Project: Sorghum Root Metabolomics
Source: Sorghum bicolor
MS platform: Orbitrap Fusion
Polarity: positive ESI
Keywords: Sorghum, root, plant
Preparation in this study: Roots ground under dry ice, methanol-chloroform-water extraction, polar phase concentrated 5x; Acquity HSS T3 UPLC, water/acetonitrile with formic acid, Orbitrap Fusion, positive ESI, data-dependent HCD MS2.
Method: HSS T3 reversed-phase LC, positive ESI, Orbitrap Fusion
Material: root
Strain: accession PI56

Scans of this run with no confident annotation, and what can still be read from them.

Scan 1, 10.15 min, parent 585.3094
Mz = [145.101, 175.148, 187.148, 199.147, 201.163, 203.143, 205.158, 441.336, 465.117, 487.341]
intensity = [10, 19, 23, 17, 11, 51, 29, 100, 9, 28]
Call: Likely formula C30H48O9S ([M+H]+, ion C30H49O9S+). Confidence 0.74.
Fragment ions: m/z 487.341 C30H47O5+ (H2O4S lost); m/z 441.336 C29H45O3+; m/z 205.158 C14H21O+; m/z 203.143 C14H19O+; m/z 201.163 C15H21+; m/z 199.147 C15H19+; m/z 187.148 C14H19+; m/z 175.148 C13H19+; m/z 145.101 C11H13+

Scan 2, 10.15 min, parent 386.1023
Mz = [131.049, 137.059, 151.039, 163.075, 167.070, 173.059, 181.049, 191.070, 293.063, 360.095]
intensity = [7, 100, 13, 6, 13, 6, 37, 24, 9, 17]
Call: Formula candidates: C23H16NO5+, score 0.88; C15H20N3O7S+, score 0.10. Top candidate: [M+H]+ of C23H15NO5. If C23H16NO5+: main product ions: 181.049 C9H9O4+, 173.059 C11H9O2+, 151.039 C8H7O3+, 131.049 C9H7O+. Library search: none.

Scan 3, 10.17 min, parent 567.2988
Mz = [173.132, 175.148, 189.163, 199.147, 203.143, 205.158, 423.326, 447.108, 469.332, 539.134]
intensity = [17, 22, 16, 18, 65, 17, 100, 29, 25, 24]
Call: Likely formula C30H46O8S ([M+H]+, ion C30H47O8S+). Confidence 0.70.
Fragment ions: m/z 205.158 C14H21O+; m/z 203.143 C14H19O+; m/z 199.147 C15H19+; m/z 189.163 C14H21+; m/z 175.148 C13H19+; m/z 173.132 C13H17+

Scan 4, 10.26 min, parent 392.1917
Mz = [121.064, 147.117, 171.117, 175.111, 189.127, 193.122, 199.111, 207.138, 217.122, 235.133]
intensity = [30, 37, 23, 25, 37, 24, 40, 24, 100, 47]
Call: Likely CC(CC=CCC(C)C(CC(=O)O)OC(=O)CC(=O)O)C(O)CC(=O)O or a close isomer (C17H26O9, [M+NH4]+). Confidence 0.73.
Possible structures for C17H26O9 [M+NH4]+ (probability): CC(CC=CCC(C)C(CC(=O)O)OC(=O)CC(=O)O)C(O)CC(=O)O (0.73); something else (0.27)
Fragment ions: m/z 235.133 C14H19O3+; m/z 217.122 C14H17O2+; m/z 207.138 C13H19O2+; m/z 199.111 C14H15O+; m/z 193.122 C12H17O2+; m/z 189.127 C13H17O+; m/z 175.111 C12H15O+; m/z 171.117 C13H15+; m/z 147.117 C11H15+; m/z 121.064 C8H9O+

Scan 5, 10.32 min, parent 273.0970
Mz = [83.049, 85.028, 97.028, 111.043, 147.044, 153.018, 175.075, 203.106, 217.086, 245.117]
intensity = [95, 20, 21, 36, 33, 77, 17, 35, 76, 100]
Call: Precursor loses C6H10O5 to 111.043. Small ions: 111.043 C6H7O2+, 97.028 C5H5O2+, 85.028 C4H5O2+, 83.049 C5H7O+. Formula: undetermined. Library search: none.

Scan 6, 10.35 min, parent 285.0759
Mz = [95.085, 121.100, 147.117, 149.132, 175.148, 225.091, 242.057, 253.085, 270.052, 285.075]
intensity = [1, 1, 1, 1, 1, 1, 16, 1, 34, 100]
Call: Tentatively Acacetin, COc1ccc(-c2cc(=O)c3c(O)cc(O)cc3o2)cc1 or a related isomer (C16H12O5, [M+H]+). Confidence 0.52.
Possible structures for C16H12O5 [M+H]+ (probability): Acacetin, COc1ccc(-c2cc(=O)c3c(O)cc(O)cc3o2)cc1 (0.21); Genkwanin, COc1cc(O)c2c(=O)cc(-c3ccc(O)cc3)oc2c1 (0.08); something else (0.71)
Fragment ions: m/z 285.075 precursor; m/z 270.052 C15H10O5+•; m/z 242.057 C14H10O4+•

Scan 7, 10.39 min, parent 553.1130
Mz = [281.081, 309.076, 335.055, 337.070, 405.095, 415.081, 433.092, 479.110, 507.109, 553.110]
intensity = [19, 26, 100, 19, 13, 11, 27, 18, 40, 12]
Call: Likely formula C31H20O10 ([M+H]+, ion C31H21O10+).

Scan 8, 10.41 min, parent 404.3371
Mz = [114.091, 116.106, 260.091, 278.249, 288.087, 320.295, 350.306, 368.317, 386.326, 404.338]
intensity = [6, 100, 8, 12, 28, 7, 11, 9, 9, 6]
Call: Likely formula C22H45NO5 ([M+H]+, ion C22H46NO5+). Confidence 0.78.
Fragment ions: m/z 404.338 precursor; m/z 386.326 C22H44NO4+ (H2O lost); m/z 116.106 C6H14NO+; m/z 114.091 C6H12NO+

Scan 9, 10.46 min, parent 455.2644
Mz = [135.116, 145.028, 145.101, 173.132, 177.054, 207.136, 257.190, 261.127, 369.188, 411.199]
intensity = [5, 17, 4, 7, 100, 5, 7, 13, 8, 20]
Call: Ion formula probably C24H39O8+. A better scan would help confirm this. Confidence 0.76.
Fragment ions: m/z 411.199 C21H31O8+ (C3H8 lost); m/z 257.190 C18H25O+; m/z 177.054 C10H9O3+; m/z 173.132 C13H17+; m/z 145.101 C11H13+; m/z 145.028 C9H5O2+; m/z 135.116 C10H15+

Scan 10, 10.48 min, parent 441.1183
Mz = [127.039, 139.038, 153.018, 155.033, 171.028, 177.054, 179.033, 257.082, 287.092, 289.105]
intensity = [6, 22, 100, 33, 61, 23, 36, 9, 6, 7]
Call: Likely formula C23H20O9 ([M+H]+, ion C23H21O9+). Confidence 0.87.
Fragment ions: m/z 289.105 C16H17O5+; m/z 179.033 C9H7O4+; m/z 177.054 C10H9O3+; m/z 171.028 C7H7O5+; m/z 155.033 C7H7O4+; m/z 153.018 C7H5O4+; m/z 139.038 C7H7O3+; m/z 127.039 C6H7O3+

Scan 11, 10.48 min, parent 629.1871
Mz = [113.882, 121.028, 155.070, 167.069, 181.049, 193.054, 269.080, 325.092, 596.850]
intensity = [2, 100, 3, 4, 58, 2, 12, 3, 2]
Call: Formula candidates: C23H39N2O14P2+, score 0.10. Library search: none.

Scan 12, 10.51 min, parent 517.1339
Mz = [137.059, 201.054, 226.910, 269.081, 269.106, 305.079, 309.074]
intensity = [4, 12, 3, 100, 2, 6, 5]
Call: Likely 6'-Malonyl Ononin, COc1ccc(-c2coc3cc(OC4OC(COC(=O)CC(=O)O)C(O)C(O)C4O)ccc3c2=O)cc1 or a close isomer (C25H24O12, [M+H]+). Confidence 0.86.
Possible structures for C25H24O12 [M+H]+ (probability): 6'-Malonyl Ononin, COc1ccc(-c2coc3cc(OC4OC(COC(=O)CC(=O)O)C(O)C(O)C4O)ccc3c2=O)cc1 (0.34); Cc1ccc(-c2coc3cc(OC4OC(COC(=O)CC(=O)O)C(O)C(O)C4O)cc(O)c3c2=O)cc1 (0.03); something else (0.63)
Fragment ions: m/z 309.074 C18H13O5+; m/z 305.079 C19H13O4+; m/z 269.081 C16H13O4+; m/z 201.054 C12H9O3+

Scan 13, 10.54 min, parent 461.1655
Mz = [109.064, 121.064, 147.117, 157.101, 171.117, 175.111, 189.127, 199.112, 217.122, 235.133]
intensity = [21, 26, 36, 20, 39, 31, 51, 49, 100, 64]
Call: Ion formula probably C20H29O12+. Another ion of the same compound would help confirm this. Confidence 0.71.
Fragment ions: m/z 235.133 C14H19O3+; m/z 217.122 C14H17O2+; m/z 199.112 C14H15O+; m/z 189.127 C13H17O+; m/z 175.111 C12H15O+; m/z 171.117 C13H15+; m/z 157.101 C12H13+; m/z 147.117 C11H15+; m/z 121.064 C8H9O+; m/z 109.064 C7H9O+

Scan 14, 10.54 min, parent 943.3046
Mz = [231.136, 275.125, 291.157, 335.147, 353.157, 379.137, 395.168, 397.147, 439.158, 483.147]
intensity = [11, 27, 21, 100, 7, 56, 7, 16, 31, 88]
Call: Ion formula probably C40H56NaO24+. Confidence 0.70.
Fragment ions: m/z 483.147 C22H27O12+; m/z 439.158 C21H27O10+; m/z 397.147 C19H25O9+; m/z 395.168 C20H27O8+; m/z 379.137 C19H23O8+; m/z 353.157 C16H26NaO7+; m/z 231.136 C13H20NaO2+

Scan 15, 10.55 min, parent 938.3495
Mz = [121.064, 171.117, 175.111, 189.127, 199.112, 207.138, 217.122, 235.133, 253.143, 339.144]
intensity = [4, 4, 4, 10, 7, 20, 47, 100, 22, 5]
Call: Ion formula probably C40H60NO24+. Another ion of the same compound would help confirm this. Confidence 0.69.
Fragment ions: m/z 253.143 C14H21O4+; m/z 235.133 C14H19O3+; m/z 217.122 C14H17O2+; m/z 207.138 C13H19O2+; m/z 199.112 C14H15O+; m/z 189.127 C13H17O+; m/z 171.117 C13H15+
